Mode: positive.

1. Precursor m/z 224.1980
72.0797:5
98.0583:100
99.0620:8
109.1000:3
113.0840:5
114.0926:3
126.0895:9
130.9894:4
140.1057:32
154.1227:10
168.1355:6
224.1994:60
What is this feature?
Tentatively the lipid FA 10:2 amide of isobutylamine (C14H25NO, [M+H]+). A better scan would help confirm this. Estimated probability 0.58. RT = 6.7 min.
Peaks:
m/z 72.0797 C4H10N+ loss of C10H16O
m/z 98.0583 C5H8NO+ loss of C9H18
m/z 126.0895 C7H12NO+ loss of C7H14
m/z 140.1057 C8H14NO+ loss of C6H12
m/z 154.1227 C9H16NO+ loss of C5H10
m/z 224.1994 precursor

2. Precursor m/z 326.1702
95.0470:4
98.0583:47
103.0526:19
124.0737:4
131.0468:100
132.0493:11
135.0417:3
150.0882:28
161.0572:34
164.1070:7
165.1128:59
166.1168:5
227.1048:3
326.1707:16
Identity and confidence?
Composition C20H24NO3+; not identified further. A better scan would help confirm this. Some main peaks are unassigned, so the spectrum may be mixed. RT = 6.6 min

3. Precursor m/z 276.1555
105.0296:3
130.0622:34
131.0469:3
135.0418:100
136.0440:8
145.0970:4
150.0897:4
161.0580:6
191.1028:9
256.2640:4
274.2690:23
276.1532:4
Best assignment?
Composition C16H22NO3+; not identified further. A better scan would help confirm this. Some main peaks are unassigned, so the spectrum may be mixed. RT = 5.8 min

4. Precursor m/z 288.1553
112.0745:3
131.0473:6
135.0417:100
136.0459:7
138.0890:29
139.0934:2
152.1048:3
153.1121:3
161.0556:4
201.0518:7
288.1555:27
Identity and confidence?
Composition C17H22NO3+; not identified further. Some main peaks are unassigned, so the spectrum may be mixed. RT = 6.0 min

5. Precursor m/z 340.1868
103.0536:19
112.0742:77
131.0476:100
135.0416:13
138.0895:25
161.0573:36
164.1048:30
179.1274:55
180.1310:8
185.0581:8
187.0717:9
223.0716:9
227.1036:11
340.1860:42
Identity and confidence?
Composition C21H26NO3+; not identified further. Class: Benzodioxoles. A better scan would help confirm this. Estimated probability 0.94. RT = 7.0 min.
Peaks:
m/z 103.0536 C8H7+
m/z 112.0742 C6H10NO+
m/z 131.0476 C9H7O+
m/z 138.0895 C8H12NO+
m/z 164.1048 C10H14NO+ loss of C11H12O2
m/z 185.0581 C12H9O2+ loss of C9H17NO
m/z 227.1036 C15H15O2+ loss of C6H11NO
m/z 340.1860 precursor

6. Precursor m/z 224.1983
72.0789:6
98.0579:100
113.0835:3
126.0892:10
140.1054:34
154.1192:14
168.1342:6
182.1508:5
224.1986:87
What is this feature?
Tentatively the lipid FA 10:1 amide of pyrrolidine (C14H25NO, [M+H]+). Estimated probability 0.65. RT = 6.7 min.
Peaks:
m/z 72.0789 C4H10N+ loss of C10H16O
m/z 98.0579 C5H8NO+ loss of C9H18
m/z 126.0892 C7H12NO+ loss of C7H14
m/z 140.1054 C8H14NO+ loss of C6H12
m/z 224.1986 precursor

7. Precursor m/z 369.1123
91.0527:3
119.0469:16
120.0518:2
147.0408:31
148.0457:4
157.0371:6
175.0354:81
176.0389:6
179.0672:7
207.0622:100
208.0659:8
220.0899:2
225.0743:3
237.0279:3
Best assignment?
Ion formula probably C17H21O9+. A better scan would help confirm this. Some main peaks are unassigned, so the spectrum may be mixed. RT = 4.2 min

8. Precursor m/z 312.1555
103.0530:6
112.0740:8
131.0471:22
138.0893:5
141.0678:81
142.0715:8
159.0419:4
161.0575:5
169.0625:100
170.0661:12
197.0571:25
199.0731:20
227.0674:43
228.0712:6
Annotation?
Ion formula probably C19H22NO3+. Class: Benzodioxoles. A better scan would help confirm this. Estimated probability 0.86. RT = 6.5 min.
Peaks:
m/z 103.0530 C8H7+
m/z 112.0740 C6H10NO+
m/z 131.0471 C9H7O+ loss of C10H15NO2
m/z 138.0893 C8H12NO+ loss of C11H10O2
m/z 141.0678 C11H9+ loss of C8H13NO3
m/z 161.0575 C10H9O2+ loss of C9H13NO
m/z 169.0625 C12H9O+ loss of C7H13NO2
m/z 197.0571 C13H9O2+ loss of C6H13NO
m/z 199.0731 C13H11O2+ loss of C6H11NO
m/z 227.0674 C14H11O3+ loss of C5H11N

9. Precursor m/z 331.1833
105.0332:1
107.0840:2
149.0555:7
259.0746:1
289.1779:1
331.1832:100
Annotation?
Ion formula probably C18H28NaO4+. This ion alone may not settle the call. Estimated probability 0.79. RT = 6.3 min.
Peaks:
m/z 105.0332 C7H5O+
m/z 149.0555 C7H10NaO2+ loss of C11H18O2
m/z 331.1832 precursor

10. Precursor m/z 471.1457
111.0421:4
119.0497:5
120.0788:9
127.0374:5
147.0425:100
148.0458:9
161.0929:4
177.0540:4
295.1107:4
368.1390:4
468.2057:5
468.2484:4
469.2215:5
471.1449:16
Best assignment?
Ion formula probably C21H27O12+. Estimated probability 0.75. RT = 3.7 min.
Peaks:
m/z 119.0497 C8H7O+
m/z 127.0374 C6H7O3+
m/z 147.0425 C9H7O2+
m/z 471.1449 precursor
Ranked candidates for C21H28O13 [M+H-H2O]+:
O=C(C=Cc1ccc(O)cc1)OCC1OC(O)C(OC2OC(CO)C(O)C(O)C2O)C(O)C1O, p=0.19
something else, p=0.81

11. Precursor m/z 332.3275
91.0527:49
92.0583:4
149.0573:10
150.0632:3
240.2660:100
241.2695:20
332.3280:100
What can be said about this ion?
Ion formula probably C23H42N+. A better scan would help confirm this. Estimated probability 0.74. RT = 7.6 min.
Peaks:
m/z 91.0527 C7H7+
m/z 240.2660 C16H34N+ loss of C7H8
m/z 332.3280 precursor
Ranked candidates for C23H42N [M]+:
dodecyl-[(4-ethylphenyl)methyl]-dimethylazanium, CCCCCCCCCCCC[N+](C)(C)Cc1ccc(CC)cc1, p=0.37
something else, p=0.63

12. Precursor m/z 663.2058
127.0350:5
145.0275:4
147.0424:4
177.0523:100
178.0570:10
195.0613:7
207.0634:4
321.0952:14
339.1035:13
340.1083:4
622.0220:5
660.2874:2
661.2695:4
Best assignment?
Tentatively COc1cc(C=CC(=O)OCC2OC(OC3(CO)OC(CO)C(O)C3O)C(O)C(O)C2OC2OC(CO)C(O)C(O)C2O)ccc1O or a related isomer (C28H40O19, [M+H-H2O]+). Estimated probability 0.51. RT = 3.7 min.
Peaks:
m/z 145.0275 C9H5O2+
m/z 177.0523 C10H9O3+
m/z 207.0634 C11H11O4+
m/z 321.0952 C16H17O7+

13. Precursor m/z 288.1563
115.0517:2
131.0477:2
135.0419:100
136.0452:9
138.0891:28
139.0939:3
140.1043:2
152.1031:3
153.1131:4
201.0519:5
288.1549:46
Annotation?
[M+H]+ of C17H21NO3, probably Piperanine, O=C(C=CCCc1ccc2c(c1)OCO2)N1CCCCC1. Class: Benzodioxoles. Estimated probability 0.84. RT = 5.9 min.
Peaks:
m/z 135.0419 C8H7O2+ methylenedioxybenzyl or methoxybenzoyl
m/z 138.0891 C8H12NO+ (piece *C=CC(=O)N1CCCCC1)
m/z 201.0519 C12H9O3+ loss of C5H13N
Ranked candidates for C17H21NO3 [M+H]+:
Piperanine, O=C(C=CCCc1ccc2c(c1)OCO2)N1CCCCC1, p=0.84
something else, p=0.16

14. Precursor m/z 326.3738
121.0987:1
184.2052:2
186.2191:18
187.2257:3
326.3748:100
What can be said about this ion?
Likely Didecyl-dimethylammonium, CCCCCCCCCC[N+](C)(C)CCCCCCCCCC or a close isomer (C22H48N, [M]+). Class: Organonitrogen compounds. A better scan would help confirm this. Estimated probability 0.78. RT = 7.9 min.
Peaks:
m/z 184.2052 C12H26N+ loss of C10H22
m/z 186.2191 C12H28N+ loss of C10H20
m/z 326.3748 precursor
Ranked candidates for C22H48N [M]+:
Didecyl-dimethylammonium, CCCCCCCCCC[N+](C)(C)CCCCCCCCCC, p=0.78
something else, p=0.22

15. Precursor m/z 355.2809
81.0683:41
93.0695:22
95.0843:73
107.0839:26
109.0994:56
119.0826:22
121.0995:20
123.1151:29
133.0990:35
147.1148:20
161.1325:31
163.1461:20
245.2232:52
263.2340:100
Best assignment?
C21H39O4+; most likely C21H38O4 as [M+H]+. No structure assigned. Estimated probability 0.94. RT = 8.1 min.
Peaks:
m/z 81.0683 C6H9+
m/z 93.0695 C7H9+
m/z 95.0843 C7H11+
m/z 107.0839 C8H11+
m/z 109.0994 C8H13+
m/z 121.0995 C9H13+
m/z 123.1151 C9H15+
m/z 133.0990 C10H13+
m/z 147.1148 C11H15+
m/z 161.1325 C12H17+ loss of C9H22O4
m/z 163.1461 C12H19+ loss of C9H20O4
m/z 245.2232 C18H29+ loss of C3H10O4
m/z 263.2340 C18H31O+ loss of C3H8O3

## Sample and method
Source given for the study: food metagenome
MS platform: maXis
Sample: method: C18 reverse phase UHPLC, ESI positive, Bruker maXis impact HD; material: Brussels_sprouts_cooked_from_fresh_fat_added_in_cooking; setting: solid material, frozen; food category: food_source_plant; extract: ethanol-water (19:1)
Dataset: GFOP - Food - Beverage - Data set 1
